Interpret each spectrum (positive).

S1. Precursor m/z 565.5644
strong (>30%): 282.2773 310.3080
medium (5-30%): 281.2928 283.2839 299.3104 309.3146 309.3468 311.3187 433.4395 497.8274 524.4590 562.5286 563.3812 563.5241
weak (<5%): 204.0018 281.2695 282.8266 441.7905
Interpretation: Ion formula C36H73N2O2+; adduct and structure open. A better scan would help confirm this. Retention time: 689 s.

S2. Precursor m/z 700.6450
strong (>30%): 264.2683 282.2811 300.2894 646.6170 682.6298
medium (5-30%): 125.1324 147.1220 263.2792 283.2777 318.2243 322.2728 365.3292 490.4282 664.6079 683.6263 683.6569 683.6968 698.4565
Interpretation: Ion formula C42H86NO6+; adduct and structure open. Retention time: 694 s.

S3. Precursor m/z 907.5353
strong (>30%): 553.2225 629.2361
medium (5-30%): 554.2242 555.2231 597.2121 [C34H30N4NaO5+] 630.2406 907.5328 [C55H72N4NaO6+ (precursor)]
weak (<5%): 525.2295 552.2073 553.1427 555.1744 556.2183 569.2162 569.3660 598.2191 628.2214 631.2404 905.1917
Interpretation: Tentative composition C55H72N4NaO6+. Retention time: 688 s.
Chance of each structure for C55H72N4O6 [M+Na]+: Pheophytin-b, C=Cc1c(C)c2cc3nc(c4c5[nH]c(cc6nc(cc1[nH]2)C(C=O)=C6CC)c(C)c5C(=O)C4C(=O)OC)C(CCC(=O)OCC=C(C)CCCC(C)CCCC(C)CCCC(C)C)C3C 12%; not listed 88%

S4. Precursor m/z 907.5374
strong (>30%): 907.5358 [C55H72N4NaO6+ (precursor)]
medium (5-30%): 225.0457 251.2339 [C15H32NaO+] 258.0120 [C9H5N3NaO5+] 282.0964 332.0762 351.2426 453.3814 539.2355 [C36H31N2O3+] 540.2431 598.4875 646.4032 662.2900 [C42H41NNaO5+] 703.6326 773.6028 843.6531 903.5443 904.5716
Interpretation: Tentative composition C55H72N4NaO6+. A better scan would help confirm this. Retention time: 674 s.
Chance of each structure for C55H72N4O6 [M+Na]+: Pheophytin-b, C=Cc1c(C)c2cc3nc(c4c5[nH]c(cc6nc(cc1[nH]2)C(C=O)=C6CC)c(C)c5C(=O)C4C(=O)OC)C(CCC(=O)OCC=C(C)CCCC(C)CCCC(C)CCCC(C)C)C3C 15%; C=CC1=C(C)C2=NC1=CC1=NC(=CC3=NC4=C(C5=NC(=C2)C(C)C5CC(O)C(=O)OCC=C(C)CCCC(C)CCCC(C)CCCC(C)C)C(C(=O)OC)C(=O)C4=C3C)C(CC)=C1C 3%; not listed 82%

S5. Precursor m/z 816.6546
strong (>30%): 262.2492 280.2577 618.5830 [C40H76NO3+] 636.5931 [C40H78NO4+] 637.5972
medium (5-30%): 143.9592 184.0716 263.2339 298.2765 [C18H36NO2+] 307.1928 316.2835 [C18H38NO3+] 368.2016 424.2703 [C23H38NO6+] 482.3351 [C23H48NO9+] 638.5935 654.6002 [C40H80NO5+] 655.6237 [C41H83O5+] 656.6036
Interpretation: C46H90NO10+; most likely C46H89NO10 as [M+H]+. No structure assigned. Retention time: 598 s.

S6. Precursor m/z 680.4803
strong (>30%): 439.2004 [C26H32O4P+] 495.2698 [C30H40O4P+] 496.2661 551.3287 [C34H48O4P+] 552.3348 [C34H49O4P+•] 607.3884 [C38H56O4P+ (C4H11N lost)]
medium (5-30%): 126.1359 203.1222 440.1560 440.2083 [C26H33O4P+•] 497.2892 553.3304 608.4004 [C38H57O4P+•] 609.4034 [C38H58O4P+ (C4H9N lost)] 663.4161 663.4657 664.4582 [C42H65O4P+•] 678.4584
Interpretation: [M+NH4]+ of C42H63O4P, probably Tris(2,4-di-tert-butylphenyl)phosphate, CC(C)(C)c1ccc(OP(=O)(Oc2ccc(C(C)(C)C)cc2C(C)(C)C)Oc2ccc(C(C)(C)C)cc2C(C)(C)C)c(C(C)(C)C)c1. Retention time: 623 s.
Chance of each structure for C42H63O4P [M+NH4]+: Tris(2,4-di-tert-butylphenyl)phosphate, CC(C)(C)c1ccc(OP(=O)(Oc2ccc(C(C)(C)C)cc2C(C)(C)C)Oc2ccc(C(C)(C)C)cc2C(C)(C)C)c(C(C)(C)C)c1 81%; not listed 19%

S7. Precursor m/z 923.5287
strong (>30%): 645.2306 646.2314 923.5262 [C55H72N4NaO7+ (precursor)]
medium (5-30%): 229.1200 551.2130 [C31H32N2NaO6+] 552.2194 569.2076 570.2336 575.4368 581.2548 582.2724 596.1959 601.2399 [C34H34N4NaO5+] 627.2098 [C36H32N2NaO7+] 628.2151 647.2443 [C35H36N4NaO7+] 669.4564 683.2851 [C39H40N4NaO6+]
Interpretation: Tentative composition C55H72N4NaO7+. Retention time: 669 s.

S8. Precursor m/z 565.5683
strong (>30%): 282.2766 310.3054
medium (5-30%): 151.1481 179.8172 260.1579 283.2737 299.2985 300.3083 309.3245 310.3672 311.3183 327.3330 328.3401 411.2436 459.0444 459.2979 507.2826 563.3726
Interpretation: Ion formula C36H73N2O2+; adduct and structure open. A better scan would help confirm this. Some main peaks are unassigned, so the spectrum may be mixed. Retention time: 690 s.

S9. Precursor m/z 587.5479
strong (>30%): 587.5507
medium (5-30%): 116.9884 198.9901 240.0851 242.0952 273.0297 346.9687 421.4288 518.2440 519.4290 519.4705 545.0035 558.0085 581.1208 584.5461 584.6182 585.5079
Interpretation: Tentative composition C36H72N2NaO2+. This ion alone may not settle the call. Retention time: 685 s.

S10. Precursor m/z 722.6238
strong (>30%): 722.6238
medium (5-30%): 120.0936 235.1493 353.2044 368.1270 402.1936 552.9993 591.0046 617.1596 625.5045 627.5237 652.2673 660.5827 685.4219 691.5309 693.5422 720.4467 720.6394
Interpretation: Tentative composition C42H85NNaO6+. This ion alone may not settle the call. Retention time: 696 s.

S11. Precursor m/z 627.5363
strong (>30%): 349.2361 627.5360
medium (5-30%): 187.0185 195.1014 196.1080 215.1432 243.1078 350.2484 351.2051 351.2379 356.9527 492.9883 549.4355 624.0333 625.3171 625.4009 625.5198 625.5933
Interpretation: Formula candidates: C41H71O4+ 0.10. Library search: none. Retention time: 685 s.

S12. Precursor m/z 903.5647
strong (>30%): 520.2437 [C29H34N3O6+] 575.2689 [C35H35N4O4+] 587.2230 606.2746 [C37H38N2O6+•] 661.3141 [C42H45O7+] 903.5679 [C55H75N4O7+ (precursor)]
medium (5-30%): 281.0450 370.1303 [C20H20NO6+] 515.2488 [C26H35N4O7+] 547.3018 [C34H43O6+] 548.2632 [C32H38NO7+] 548.3082 576.2696 625.2959 [C37H41N2O7+] 660.2933 [C41H42NO7+] 662.2944 [C40H42N2O7+•] 901.5961 901.7075
Interpretation: Tentative composition C55H75N4O7+. This spectrum alone may not be enough to confirm it. Retention time: 654 s.

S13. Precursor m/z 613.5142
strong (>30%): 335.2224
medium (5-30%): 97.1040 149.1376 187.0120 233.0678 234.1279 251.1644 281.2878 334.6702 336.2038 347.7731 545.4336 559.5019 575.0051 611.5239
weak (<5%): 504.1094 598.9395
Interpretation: Formula candidates: C35H69N2O6+ 0.09. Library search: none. Retention time: 626 s.

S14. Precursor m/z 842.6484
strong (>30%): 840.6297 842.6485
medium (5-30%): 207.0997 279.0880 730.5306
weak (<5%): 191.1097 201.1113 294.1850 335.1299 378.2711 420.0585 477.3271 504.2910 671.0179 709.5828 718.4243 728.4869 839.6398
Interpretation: Tentative composition C51H88NO8+. Retention time: 664 s.

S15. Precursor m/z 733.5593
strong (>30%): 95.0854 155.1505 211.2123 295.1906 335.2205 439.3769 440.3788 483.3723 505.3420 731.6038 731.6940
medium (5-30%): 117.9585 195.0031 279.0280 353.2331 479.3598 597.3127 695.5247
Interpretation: Tentative composition C44H77O8+. Retention time: 671 s.

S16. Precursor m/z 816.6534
strong (>30%): 262.2482 280.2664 298.2759 [C18H36NO2+] 425.2757 [C20H41O9+] 428.3717 [C25H50NO4+] 619.5844 [C44H75O+] 636.5853 [C44H76O2+•] 637.6008 654.6032 [C40H80NO5+]
medium (5-30%): 136.0801 264.1527 [C19H20O+•] 437.2089 600.5754 618.5802 [C40H76NO3+] 636.5136 655.5946 [C43H77NO3+•] 705.3509 814.5980
Interpretation: Probably HexCer 40:1;O4, C46H89NO10, as [M+H]+. Retention time: 599 s.

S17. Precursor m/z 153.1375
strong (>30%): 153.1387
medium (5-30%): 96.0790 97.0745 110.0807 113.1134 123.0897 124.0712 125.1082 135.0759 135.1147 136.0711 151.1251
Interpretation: Tentative composition C9H17N2+. A better scan would help confirm this. Retention time: 733 s.

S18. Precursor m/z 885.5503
strong (>30%): 607.2552 [C35H35N4O6+] 608.2606 [C35H36N4O6+•]
medium (5-30%): 123.0441 [C7H7O2+] 383.1280 510.0002 547.2266 [C34H31N2O5+] 547.2550 [C30H35N4O6+] 548.2324 [C34H32N2O5+•] 549.2631 [C36H37O5+] 579.2500 [C35H35N2O6+] 579.2903 606.2414 607.3545 609.2629 609.3067 [C36H41N4O5+] 615.4752 785.4999 [C50H65N4O4+] 862.5247
Interpretation: Tentative composition C55H73N4O6+. Class: Tetrapyrroles and derivatives. Retention time: 704 s.
Chance of each structure for C55H72N4O6 [M+H]+: Pheophytin-b, C=Cc1c(C)c2cc3nc(c4c5[nH]c(cc6nc(cc1[nH]2)C(C=O)=C6CC)c(C)c5C(=O)C4C(=O)OC)C(CCC(=O)OCC=C(C)CCCC(C)CCCC(C)CCCC(C)C)C3C 19%; C=CC1=C(C)c2cc3[nH]c(c4c5nc(cc6[nH]c(cc1n2)c(C=O)c6CC)C(C)=C5C(=O)C4C(=O)OC)C(CCC(=O)OCC=C(C)CCCC(C)CCCC(C)CCCC(C)C)C3C 10%; CCC1=C(C)c2cc3[nH]c(cc4nc(c5c6[nH]c(cc1n2)c(C)c6C(O)=C5C(=O)OC)C(CCC(=O)OCC=C(C)CCCC(C)CCCC(C)CCCC(C)C)=C4C)c(C)c3C(C)=O 4%; CCC1=C(C)c2cc3[nH]c(cc4nc(c5c6[nH]c(cc1n2)c(C)c6C(=O)C=5C(=O)OC)C(CCC(=O)OCC=C(C)CCCC(C)CCCC(C)CCCC(C)C)=C4C)c(C)c3=C(C)O 4%; C=CC1=C(C)c2cc3[nH]c(c4c5[nH]c(cc6nc(cc1n2)C(C=O)=C6CC)c(C)c5C(O)=C4C(=O)OC)C(CCC(=O)OCC=C(C)CCCC(C)CCCC(C)CCCC(C)C)C3C 4%; not listed 59%

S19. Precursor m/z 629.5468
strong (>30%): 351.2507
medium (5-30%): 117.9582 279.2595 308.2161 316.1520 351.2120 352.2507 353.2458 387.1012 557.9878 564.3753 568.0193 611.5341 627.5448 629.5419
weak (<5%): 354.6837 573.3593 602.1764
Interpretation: Formula candidates: C36H73N2O6+ 0.27. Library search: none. Retention time: 698 s.

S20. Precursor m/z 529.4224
strong (>30%): 497.3999 [C31H54NaO3+ (CH4O lost)] 529.4213 [C32H58NaO4+ (precursor)]
medium (5-30%): 498.3981
weak (<5%): 172.1122 173.0129 187.0023 204.0039 219.1708 [C13H24NaO+] 223.9973 230.1673 235.1566 380.0546 461.2126 497.2552 499.3558 499.4233 510.4113 527.3919
Interpretation: Tentative composition C32H58NaO4+. Retention time: 611 s.

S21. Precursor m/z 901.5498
strong (>30%): 605.2379 [C35H33N4O6+] 606.2437
medium (5-30%): 517.2145 [C33H29N2O4+] 545.2085 [C34H29N2O5+] 563.2288 [C33H31N4O5+] 573.2294 [C37H33O6+] 575.2527 589.2676 591.2687 607.2445 623.2431 624.2454 661.3084 749.5224 831.0715
weak (<5%): 307.8601 627.1906 694.3074
Interpretation: Tentative composition C55H73N4O7+. Retention time: 670 s.
Chance of each structure for C55H72N4O7 [M+H]+: C=Cc1c(C)c2cc3nc(c4c5[nH]c(cc6nc(cc1[nH]2)C(C=O)=C6CC)c(C)c5C(=O)C4(O)C(=O)OC)C(CCC(=O)OCC=C(C)CCCC(C)CCCC(C)CCCC(C)C)C3C 19%; C=CC1=C(C)C2=NC1=CC1=NC(=C(CC)C1=CO)C=c1[nH]c3c(c1C)C(=O)C(O)(C(=O)OC)C=3C1=NC(=C2)C(C)C1CCC(=O)OCC=C(C)CCCC(C)CCCC(C)CCCC(C)C 3%; not listed 78%

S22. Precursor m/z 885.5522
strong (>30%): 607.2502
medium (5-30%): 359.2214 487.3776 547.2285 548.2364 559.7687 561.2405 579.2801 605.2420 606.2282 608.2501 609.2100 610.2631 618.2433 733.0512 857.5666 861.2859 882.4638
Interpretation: Tentative composition C55H73N4O6+. A better scan would help confirm this. Retention time: 704 s.

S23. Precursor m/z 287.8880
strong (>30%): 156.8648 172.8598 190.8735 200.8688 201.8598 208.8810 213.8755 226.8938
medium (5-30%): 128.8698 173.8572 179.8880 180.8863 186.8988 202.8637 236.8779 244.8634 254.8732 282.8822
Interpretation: Tentative composition C4H5Cl2KNO5S+. A better scan would help confirm this. Some main peaks are unassigned, so the spectrum may be mixed. Retention time: 753 s.

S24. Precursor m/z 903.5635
strong (>30%): 575.2484 [C31H35N4O7+] 591.2574 [C35H35N4O5+] 592.2615 661.2930 [C40H41N2O7+] 883.5378 901.5497 903.5565 [C55H75N4O7+ (precursor)]
medium (5-30%): 147.0631 476.2603 [C33H34NO2+] 504.2088 [C32H28N2O4+•] 515.2462 531.2395 593.2740 [C35H37N4O5+] 662.3105 [C41H44NO7+] 662.3341 [C41H46N2O6+•] 735.5612 886.5439 [C55H72N3O7+ (NH3 lost)] 900.5327
Interpretation: Tentative composition C55H75N4O7+. This spectrum alone may not be enough to confirm it. Retention time: 657 s.

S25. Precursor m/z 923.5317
strong (>30%): 627.2242 [C35H32N4NaO6+] 645.2296 [C35H34N4NaO7+] 646.2279 923.5267 [C55H72N4NaO7+ (precursor)]
medium (5-30%): 551.1456 [C34H24NaO6+] 551.2056 552.2193 595.1795 607.2590 608.2599 [C35H39NNaO7+] 623.2774 644.9501 647.2312 683.2765 [C40H40N2NaO7+] 788.4455 791.4046 [C49H56N2NaO6+] 887.5873 893.5364
Interpretation: Tentative composition C55H72N4NaO7+. This ion alone may not settle the call. Retention time: 668 s.

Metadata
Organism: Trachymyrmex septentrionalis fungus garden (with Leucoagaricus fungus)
Mass spectrometer: maXis
Material: fungus garden
Latitude and longitude as deposited: 34.58 N, 78.45 W
Method: UPLC C18 reversed phase, maXis Q-TOF, ESI positive
Setting: North Carolina (colony collection site)
Health: healthy
Extract: dichloromethane-methanol 2:1
Project: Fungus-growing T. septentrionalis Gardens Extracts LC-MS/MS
